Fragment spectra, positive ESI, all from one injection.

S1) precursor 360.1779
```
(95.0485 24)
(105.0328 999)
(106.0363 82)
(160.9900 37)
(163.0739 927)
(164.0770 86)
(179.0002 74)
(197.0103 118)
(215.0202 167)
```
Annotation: [M+NH4]+ of C20H22O5; best candidate, uncertain: Di(propylene glycol) dibenzoate, CC(COCC(C)OC(=O)c1ccccc1)OC(=O)c1ccccc1. Likely class: Benzene and substituted derivatives. It comes off at 6.7 min.
Possible structures for C20H22O5 [M+NH4]+ (probability): Di(propylene glycol) dibenzoate, CC(COCC(C)OC(=O)c1ccccc1)OC(=O)c1ccccc1: 0.61; 2-(2-benzoyloxypropoxy)propyl benzoate, CC(COC(=O)c1ccccc1)OCC(C)OC(=O)c1ccccc1: 0.14; 2-(1-benzoyloxypropan-2-yloxy)propyl benzoate, CC(COC(=O)c1ccccc1)OC(C)COC(=O)c1ccccc1: 0.06; 3-(3-benzoyloxypropoxy)propyl benzoate, O=C(OCCCOCCCOC(=O)c1ccccc1)c1ccccc1: 0.04; something else: 0.15
Fragment ions: 105.0328 C7H5O+; 163.0739 C10H11O2+ (C10H15NO3 lost)

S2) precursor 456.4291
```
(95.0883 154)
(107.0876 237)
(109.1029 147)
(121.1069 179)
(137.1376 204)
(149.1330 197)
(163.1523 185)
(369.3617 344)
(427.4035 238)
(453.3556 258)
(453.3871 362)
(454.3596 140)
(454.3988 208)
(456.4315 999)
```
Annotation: Fragments with one fitting formula: 149.1330 C11H17+. It comes off at 8.3 min.

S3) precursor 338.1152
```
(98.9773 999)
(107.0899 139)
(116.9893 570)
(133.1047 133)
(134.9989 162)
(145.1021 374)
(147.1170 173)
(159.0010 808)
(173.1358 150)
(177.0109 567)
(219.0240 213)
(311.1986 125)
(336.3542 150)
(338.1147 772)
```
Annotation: Tentative formulas, best first: C15H20N3O4S+ (77% of fragment height). Top candidate: [M+H]+ of C15H19N3O4S. Assuming C15H20N3O4S+: assigned ions: 219.0240 C10H7N2O2S+, 177.0109 C8H5N2OS+, 147.1170 C11H15+. It comes off at 7.8 min.

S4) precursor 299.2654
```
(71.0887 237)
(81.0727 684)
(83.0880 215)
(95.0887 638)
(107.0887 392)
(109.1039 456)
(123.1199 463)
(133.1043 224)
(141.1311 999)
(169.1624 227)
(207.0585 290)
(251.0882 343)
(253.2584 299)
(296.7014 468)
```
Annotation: Losses from the precursor: CH2O2 to 253.2584. It comes off at 7.3 min.

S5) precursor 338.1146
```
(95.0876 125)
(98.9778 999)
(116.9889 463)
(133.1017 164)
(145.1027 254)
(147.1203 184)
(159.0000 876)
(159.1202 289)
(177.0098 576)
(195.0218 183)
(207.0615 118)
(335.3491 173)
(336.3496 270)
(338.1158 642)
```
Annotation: Tentative formulas, best first: C15H20N3O4S+ (79% of fragment height). Top candidate: [M+H]+ of C15H19N3O4S. Assuming C15H20N3O4S+: fragments: 195.0218 C8H7N2O2S+, 177.0098 C8H5N2OS+, 133.1017 C10H13+. It comes off at 7.7 min.

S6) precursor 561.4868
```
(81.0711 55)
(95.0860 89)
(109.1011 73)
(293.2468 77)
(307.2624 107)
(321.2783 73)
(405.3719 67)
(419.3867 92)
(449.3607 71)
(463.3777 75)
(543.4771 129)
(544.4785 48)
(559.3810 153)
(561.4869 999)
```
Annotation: Ion formula C36H65O4+; adduct and structure open. Likely class: Fatty Acyls. It comes off at 6.8 min.
Fragment ions: 81.0711 C6H9+; 95.0860 C7H11+; 109.1011 C8H13+; 293.2468 C19H33O2+; 307.2624 C20H35O2+; 321.2783 C21H37O2+; 405.3719 C27H49O2+ (C9H16O2 lost); 419.3867 C28H51O2+ (C8H14O2 lost); 449.3607 C28H49O4+ (C8H16 lost); 463.3777 C29H51O4+ (C7H14 lost); 543.4771 C36H63O3+ (H2O lost); 561.4869 C36H65O4+ precursor

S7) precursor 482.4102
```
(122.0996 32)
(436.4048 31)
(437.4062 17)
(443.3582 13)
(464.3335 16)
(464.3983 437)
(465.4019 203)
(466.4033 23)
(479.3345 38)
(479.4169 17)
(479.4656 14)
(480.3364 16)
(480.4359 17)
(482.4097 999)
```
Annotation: Losses from the precursor: H2O to 464.3983. Tentative formulas, best first: C31H52N3O+ (41% of fragment height). It comes off at 8.1 min.

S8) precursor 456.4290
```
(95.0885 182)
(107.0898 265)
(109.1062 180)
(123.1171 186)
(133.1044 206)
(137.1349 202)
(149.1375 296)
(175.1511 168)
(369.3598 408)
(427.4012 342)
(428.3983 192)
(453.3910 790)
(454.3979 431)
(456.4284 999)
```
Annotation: Losses from the precursor: C2H4 to 428.3983. Fragments with one fitting formula: 149.1375 C5H17N4O+, 123.1171 C9H15+. It comes off at 8.3 min.

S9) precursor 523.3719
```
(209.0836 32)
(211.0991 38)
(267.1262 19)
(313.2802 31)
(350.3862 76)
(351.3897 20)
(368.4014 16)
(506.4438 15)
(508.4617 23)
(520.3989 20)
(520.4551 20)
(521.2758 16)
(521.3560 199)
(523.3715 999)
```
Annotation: Tentative formulas, best first: C29H51N2O6+ (52% of fragment height). It comes off at 8.6 min.

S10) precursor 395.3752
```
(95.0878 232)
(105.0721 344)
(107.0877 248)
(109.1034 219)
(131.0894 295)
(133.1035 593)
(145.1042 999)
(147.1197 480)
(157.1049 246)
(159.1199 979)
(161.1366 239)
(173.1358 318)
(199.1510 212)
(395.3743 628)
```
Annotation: Not annotated. It comes off at 7.7 min.

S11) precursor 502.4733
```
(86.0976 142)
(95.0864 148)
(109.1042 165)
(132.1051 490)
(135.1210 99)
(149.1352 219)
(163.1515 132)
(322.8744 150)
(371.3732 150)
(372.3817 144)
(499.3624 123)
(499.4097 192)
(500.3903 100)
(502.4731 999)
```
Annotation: Fragments with one fitting formula: 95.0864 C7H11+, 86.0976 C5H12N+. It comes off at 8.7 min.

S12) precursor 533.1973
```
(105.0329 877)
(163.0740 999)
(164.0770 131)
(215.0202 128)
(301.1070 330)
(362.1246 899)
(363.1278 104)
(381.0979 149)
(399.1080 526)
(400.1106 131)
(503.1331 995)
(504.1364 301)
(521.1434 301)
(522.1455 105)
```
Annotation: Best ion formula, uncertain: C26H26FN8O4+. The call may need more than this one scan. It comes off at 6.7 min.
Possible structures for C26H25FN8O4 [M+H]+ (probability): C#CCN(Cc1cc2c(=O)[nH]c(C)nc2cc1C)c1ccc(C(=O)NC(CCc2nn[nH]n2)C(=O)O)c(F)c1: 0.43; something else: 0.57

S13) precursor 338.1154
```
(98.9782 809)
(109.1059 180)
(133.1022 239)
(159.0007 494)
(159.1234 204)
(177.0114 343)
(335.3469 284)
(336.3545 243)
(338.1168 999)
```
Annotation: Tentative formulas, best first: C15H20N3O4S+ (68% of fragment height). It comes off at 7.9 min.

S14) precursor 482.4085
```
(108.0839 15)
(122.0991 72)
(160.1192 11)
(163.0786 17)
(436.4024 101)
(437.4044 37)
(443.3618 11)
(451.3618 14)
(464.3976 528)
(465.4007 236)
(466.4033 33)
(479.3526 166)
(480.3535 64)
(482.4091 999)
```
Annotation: Losses from the precursor: H2O to 464.3976, CH2O2 to 436.4024. It comes off at 8.1 min.

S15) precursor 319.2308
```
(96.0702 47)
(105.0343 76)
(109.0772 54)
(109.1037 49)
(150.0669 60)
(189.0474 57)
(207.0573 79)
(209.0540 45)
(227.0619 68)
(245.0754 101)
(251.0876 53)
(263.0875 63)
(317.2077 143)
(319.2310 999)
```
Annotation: Fragments with one fitting formula: 109.0772 C6H9N2+. It comes off at 7.0 min.

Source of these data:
Sample origin: Homo sapiens
Acquired on: impact
Sample: material: Urine; method: C18 RP-UHPLC, positive mode, Bruker Maxis Impact
Data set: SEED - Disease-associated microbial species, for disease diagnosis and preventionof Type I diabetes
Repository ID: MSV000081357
